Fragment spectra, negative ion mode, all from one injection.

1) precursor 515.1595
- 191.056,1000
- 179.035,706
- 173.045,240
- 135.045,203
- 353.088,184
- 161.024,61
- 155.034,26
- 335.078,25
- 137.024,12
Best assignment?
Likely formula C26H28O11 ([M-H]-, ion C26H27O11-). (p = 0.79) The spectrum may be mixed. tR 3.8 min. CE 30.
Peak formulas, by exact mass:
- 353.088 = C16H17O9- loss of C10H10O2
- 191.056 = C7H11O6-
- 179.035 = C9H7O4-
- 173.045 = C7H9O5-
- 161.024 = C9H5O3-
- 135.045 = C8H7O2-

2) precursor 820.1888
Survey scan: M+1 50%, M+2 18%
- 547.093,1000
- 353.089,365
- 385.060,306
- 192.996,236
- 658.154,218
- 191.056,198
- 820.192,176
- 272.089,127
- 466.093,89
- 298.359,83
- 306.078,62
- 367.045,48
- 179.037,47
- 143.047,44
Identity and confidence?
Tentative composition C35H38N3O18S-. (p = 0.61). tR 3.7 min. CE 30.
Peak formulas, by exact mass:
- 820.192 = C35H38N3O18S- (precursor)
- 272.089 = C10H14N3O6-
- 192.996 = C9H5O3S-
- 191.056 = C7H11O6-
- 143.047 = C5H7N2O3-

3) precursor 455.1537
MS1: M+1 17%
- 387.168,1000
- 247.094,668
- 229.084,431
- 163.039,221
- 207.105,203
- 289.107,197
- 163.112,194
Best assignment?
Composition C19H28NaO11-; not identified further. This ion alone may not settle the call. (p = 0.93). tR 3.6 min. CE 30.
Peak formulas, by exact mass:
- 289.107 = C16H17O5- loss of C3H11NaO6
- 247.094 = C12H16NaO4-
- 229.084 = C12H14NaO3-
- 163.112 = C11H15O-

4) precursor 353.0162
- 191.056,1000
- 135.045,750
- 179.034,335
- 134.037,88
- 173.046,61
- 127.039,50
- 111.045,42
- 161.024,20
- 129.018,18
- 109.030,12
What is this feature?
Ranked ion formulas (unconfirmed): C15H13O6S2-, score 0.41. The spectrum may be mixed. tR 3.8 min. CE 30.

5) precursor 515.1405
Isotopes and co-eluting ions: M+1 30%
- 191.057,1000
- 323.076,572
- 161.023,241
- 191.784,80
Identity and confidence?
Tentative composition C22H27O14-. (p = 0.79). tR 3.6 min. CE 30.
Peak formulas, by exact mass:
- 323.076 = C15H15O8- loss of C7H12O6
- 191.057 = C7H11O6-

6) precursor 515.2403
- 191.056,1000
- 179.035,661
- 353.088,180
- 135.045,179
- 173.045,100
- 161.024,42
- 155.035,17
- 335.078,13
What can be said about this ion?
Ranked ion formulas (unconfirmed): C25H40O9P-, score 0.30. The spectrum may be mixed. tR 3.8 min. CE 30.

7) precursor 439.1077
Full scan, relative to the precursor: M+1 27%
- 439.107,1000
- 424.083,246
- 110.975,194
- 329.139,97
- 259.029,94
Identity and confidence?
Tentative composition C20H23O9S-. (p = 0.65). tR 3.8 min. CE 30.
Possible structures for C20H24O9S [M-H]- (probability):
- 16% COc1cc(C2Oc3c(OC)cc(CCCOS(=O)(=O)O)cc3C2CO)ccc1O
- 84% something else
Peak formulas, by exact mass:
- 439.107 = C20H23O9S- (precursor)
- 424.083 = C19H20O9S-•
- 329.139 = C19H21O5- loss of CH2O4S
- 259.029 = C10H11O6S- loss of C10H12O3
- 110.975 = CH3O4S-

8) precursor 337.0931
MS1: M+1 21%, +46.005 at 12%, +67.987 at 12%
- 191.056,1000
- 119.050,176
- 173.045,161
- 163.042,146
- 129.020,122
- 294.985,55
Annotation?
[M-H]- of C16H18O8; probably O=C(C=Cc1ccc(O)cc1)OC1CC(O)(C(=O)O)CC(O)C1O or a near isomer. Likely class: Organooxygen compounds. (p = 0.79). tR 3.6 min. CE 30.
Possible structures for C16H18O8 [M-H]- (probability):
- 27% O=C(C=Cc1ccc(O)cc1)OC1CC(O)(C(=O)O)CC(O)C1O
- 13% O=C(C=Cc1ccc(O)cc1)OC1(C(=O)O)CC(O)C(O)C(O)C1
- 3% 4-P-Coumaroylquinic acid, O=C(C=Cc1ccc(O)cc1)OC1C(O)CC(O)(C(=O)O)CC1O
- 3% O=C(C=Cc1ccc(O)cc1)OC(=O)C1(O)CC(O)C(O)C(O)C1
- 54% something else
Peak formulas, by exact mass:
- 191.056 = C7H11O6- loss of C9H6O2
- 173.045 = C7H9O5- loss of C9H8O3
- 119.050 = C8H7O-

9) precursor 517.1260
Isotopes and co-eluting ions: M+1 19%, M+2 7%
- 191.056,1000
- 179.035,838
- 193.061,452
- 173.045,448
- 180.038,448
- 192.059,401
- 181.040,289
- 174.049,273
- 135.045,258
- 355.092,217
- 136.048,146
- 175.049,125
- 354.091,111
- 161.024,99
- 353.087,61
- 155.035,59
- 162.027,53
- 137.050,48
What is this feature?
Tentatively 3,4-di-O-caffeoylquinic acid, O=C(C=Cc1ccc(O)c(O)c1)OC1CC(O)(C(=O)O)CC(O)C1OC(=O)C=Cc1ccc(O)c(O)c1 (C25H24O12, [M-H]-). What was isolated is the M+2 isotope of that ion. (p = 0.55). tR 3.8 min. CE 30.

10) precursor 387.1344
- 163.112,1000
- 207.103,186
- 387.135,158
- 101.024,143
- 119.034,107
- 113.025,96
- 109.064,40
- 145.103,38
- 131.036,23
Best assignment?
Ranked ion formulas (unconfirmed): C15H23N4O6S-, score 0.24. By mass alone: 113.025 C5H5O3-, 101.024 C4H5O3-. The spectrum may be mixed. tR 3.6 min. CE 30.

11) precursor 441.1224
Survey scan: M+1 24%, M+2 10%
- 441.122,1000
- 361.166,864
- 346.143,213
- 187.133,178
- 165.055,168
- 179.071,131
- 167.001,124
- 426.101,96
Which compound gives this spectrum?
Ranked ion formulas (unconfirmed): C20H25O9S-, score 0.84. Top candidate: [M-H]- of C20H26O9S. If C20H25O9S-: fragment formulas: 361.166 C20H25O6-, 187.133 C10H19O3-, 179.071 C10H11O3-, 167.001 C4H7O5S-, 165.055 C9H9O3-. Neutral losses: SO3 to 361.166. tR 3.8 min. CE 30.

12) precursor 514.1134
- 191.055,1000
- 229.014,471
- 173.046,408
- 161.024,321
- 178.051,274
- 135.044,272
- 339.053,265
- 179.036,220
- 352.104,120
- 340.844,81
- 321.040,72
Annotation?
Likely multiply charged ion. This ion alone may not settle the call. (p = 0.90). tR 3.7 min. CE 30.

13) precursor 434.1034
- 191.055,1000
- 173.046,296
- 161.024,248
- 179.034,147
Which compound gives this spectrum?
Likely multiply charged ion. This ion alone may not settle the call. (p = 0.90). tR 3.6 min. CE 30.

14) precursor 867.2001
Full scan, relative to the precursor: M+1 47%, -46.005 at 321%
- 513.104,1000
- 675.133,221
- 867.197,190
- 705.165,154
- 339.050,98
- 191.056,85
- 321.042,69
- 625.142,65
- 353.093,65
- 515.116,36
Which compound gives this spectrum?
Tentative composition C41H39O21-. (p = 0.60). tR 3.7 min. CE 30.
Peak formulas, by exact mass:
- 867.197 = C41H39O21- (precursor)
- 705.165 = C32H33O18- loss of C9H6O3
- 675.133 = C34H27O15- loss of C7H12O6
- 625.142 = C27H29O17-
- 513.104 = C25H21O12-
- 353.093 = C9H21O14-
- 339.050 = C18H11O7-
- 191.056 = C7H11O6-

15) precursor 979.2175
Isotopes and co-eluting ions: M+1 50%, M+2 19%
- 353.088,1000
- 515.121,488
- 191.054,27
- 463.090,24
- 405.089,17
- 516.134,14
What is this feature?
Tentative composition C46H43O24-. (p = 0.90). tR 3.9 min. CE 30.
Peak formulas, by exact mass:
- 515.121 = C25H23O12-
- 353.088 = C16H17O9-

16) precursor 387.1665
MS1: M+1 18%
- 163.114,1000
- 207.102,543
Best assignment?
Composition C18H27O9-; not identified further. A better scan would help confirm this. tR 3.7 min. CE 30.

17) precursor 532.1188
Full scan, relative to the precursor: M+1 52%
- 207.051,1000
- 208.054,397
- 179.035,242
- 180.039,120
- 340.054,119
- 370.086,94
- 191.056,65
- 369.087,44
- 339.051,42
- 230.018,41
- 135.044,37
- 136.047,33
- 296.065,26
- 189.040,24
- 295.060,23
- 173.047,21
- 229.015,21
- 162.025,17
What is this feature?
Likely formula C25H24O13 ([M-H]-, ion C25H23O13-). What was isolated is the M+1 isotope of that ion. (p = 0.93). tR 3.7 min. CE 30.

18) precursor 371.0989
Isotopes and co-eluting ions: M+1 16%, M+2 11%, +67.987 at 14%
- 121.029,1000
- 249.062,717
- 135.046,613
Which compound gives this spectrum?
Composition C16H19O10-; not identified further. (p = 0.98). tR 3.7 min. CE 30.
Peak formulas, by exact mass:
- 249.062 = C9H13O8- loss of C7H6O2
- 121.029 = C7H5O2-

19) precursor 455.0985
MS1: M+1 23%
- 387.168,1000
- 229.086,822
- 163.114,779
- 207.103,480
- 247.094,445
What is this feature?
Composition C23H19O10-; not identified further. This ion alone may not settle the call. tR 3.6 min. CE 30.

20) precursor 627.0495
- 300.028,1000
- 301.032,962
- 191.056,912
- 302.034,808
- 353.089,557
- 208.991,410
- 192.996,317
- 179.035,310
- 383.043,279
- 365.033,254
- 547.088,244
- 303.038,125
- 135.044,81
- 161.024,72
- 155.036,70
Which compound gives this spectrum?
Likely formula C25H24O15S2 ([M-H]-, ion C25H23O15S2-). A better scan would help confirm this. (p = 0.76) The spectrum may be mixed. tR 3.7 min. CE 30.
Peak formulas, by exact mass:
- 547.088 = C25H23O12S- loss of SO3
- 365.033 = C16H13O8S-
- 208.991 = C9H5O4S-
- 192.996 = C9H5O3S-
- 191.056 = C7H11O6-
- 179.035 = C9H7O4-
- 161.024 = C9H5O3-
- 135.044 = C8H7O2-

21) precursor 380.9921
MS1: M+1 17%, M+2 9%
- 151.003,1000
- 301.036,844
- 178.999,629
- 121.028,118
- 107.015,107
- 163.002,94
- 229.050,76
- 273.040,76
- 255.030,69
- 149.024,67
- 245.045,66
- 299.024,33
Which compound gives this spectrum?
Tentatively quercetin 3'-sulfate, O=c1c(O)c(-c2ccc(O)c(OS(=O)(=O)O)c2)oc2cc(O)cc(O)c12 or a related isomer (C15H10O10S, [M-H]-). Likely class: Flavonoids. (p = 0.52). tR 3.8 min. CE 30.
Possible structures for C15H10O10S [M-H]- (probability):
- 30% Quercetin 3-O-sulfate, O=c1c(OS(=O)(=O)O)c(-c2ccc(O)c(O)c2)oc2cc(O)cc(O)c12
- 19% quercetin 3'-sulfate, O=c1c(O)c(-c2ccc(O)c(OS(=O)(=O)O)c2)oc2cc(O)cc(O)c12
- 11% O=c1c(O)c(-c2ccc(OS(=O)(=O)O)c(O)c2)oc2cc(O)cc(O)c12
- 40% something else
Peak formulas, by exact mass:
- 301.036 = C15H9O7- loss of SO3
- 273.040 = C14H9O6- loss of CO4S
- 245.045 = C13H9O5- loss of C2O5S
- 229.050 = C13H9O4- loss of C2O6S
- 149.024 = C8H5O3-
- 121.028 = C7H5O2-

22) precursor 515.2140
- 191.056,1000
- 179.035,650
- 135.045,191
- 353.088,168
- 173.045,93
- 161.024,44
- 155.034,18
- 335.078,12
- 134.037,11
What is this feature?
Ranked ion formulas (unconfirmed): C24H35O12-, score 0.92. Top candidate: [M-H]- of C24H36O12. If C24H35O12-: peaks explained: 353.088 C16H17O9-, 191.056 C7H11O6-, 179.035 C9H7O4-, 173.045 C7H9O5-, 161.024 C9H5O3-, 135.045 C8H7O2-. The spectrum may be mixed. tR 3.8 min. CE 30.

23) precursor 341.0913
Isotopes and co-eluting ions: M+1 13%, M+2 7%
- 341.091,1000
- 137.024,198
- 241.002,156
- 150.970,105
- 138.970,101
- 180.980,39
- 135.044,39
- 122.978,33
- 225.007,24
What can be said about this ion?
Tentative composition C12H21O9S-. (p = 0.65). tR 3.6 min. CE 30.
Possible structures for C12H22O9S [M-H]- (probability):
- 16% CCC=CCCOC1OC(CO)C(OS(=O)(=O)O)C(O)C1O
- 3% CCC=CCCOC1OC(CO)C(O)C(O)C1OS(=O)(=O)O (in silico)
- 3% CCC=CCCOC1OC(COS(=O)(=O)O)C(O)C(O)C1O (in silico)
- 78% something else
Peak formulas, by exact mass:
- 341.091 = C12H21O9S- (precursor)
- 241.002 = C6H9O8S- loss of C6H12O
- 225.007 = C6H9O7S- loss of C6H12O2
- 180.980 = C4H5O6S- loss of C8H16O3
- 150.970 = C3H3O5S- loss of C9H18O4
- 138.970 = C2H3O5S-
- 137.024 = C7H5O3-

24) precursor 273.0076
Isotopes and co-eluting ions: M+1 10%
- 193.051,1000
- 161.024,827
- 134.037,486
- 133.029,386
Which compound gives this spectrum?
Tentatively methyl 3-(4-hydroxy-3-sulfooxyphenyl)prop-2-enoate, COC(=O)C=Cc1ccc(O)c(OS(=O)(=O)O)c1 or a related isomer (C10H10O7S, [M-H]-). Likely class: Cinnamic acids and derivatives. (p = 0.51). tR 3.6 min. CE 30.
Possible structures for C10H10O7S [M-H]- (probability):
- 8% methyl 3-(4-hydroxy-3-sulfooxyphenyl)prop-2-enoate, COC(=O)C=Cc1ccc(O)c(OS(=O)(=O)O)c1
- 6% methyl 3-(3-hydroxy-4-sulfooxyphenyl)prop-2-enoate, COC(=O)C=Cc1ccc(OS(=O)(=O)O)c(O)c1
- 86% something else
Peak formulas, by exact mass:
- 193.051 = C10H9O4- loss of SO3
- 161.024 = C9H5O3- loss of CH4O4S
- 134.037 = C8H6O2-•
- 133.029 = C8H5O2- loss of C2H4O5S

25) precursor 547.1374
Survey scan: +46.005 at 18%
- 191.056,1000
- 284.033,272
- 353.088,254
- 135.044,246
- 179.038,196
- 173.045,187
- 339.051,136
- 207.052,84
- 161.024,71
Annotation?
Tentative composition C26H25O13-. What was isolated is the M+2 isotope of that ion. (p = 0.56). tR 3.7 min. CE 30.

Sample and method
Organism or sample type: Ipomoea batatas
MS platform: Shimadzu LCMS-9030
This injection: method: reversed-phase C18, negative mode, Shimadzu LCMS-9030 qTOF; material: leaves; extract: 80% methanol; strain: Atacama; sample source: leaves Biological Replication; number: 3
Dataset: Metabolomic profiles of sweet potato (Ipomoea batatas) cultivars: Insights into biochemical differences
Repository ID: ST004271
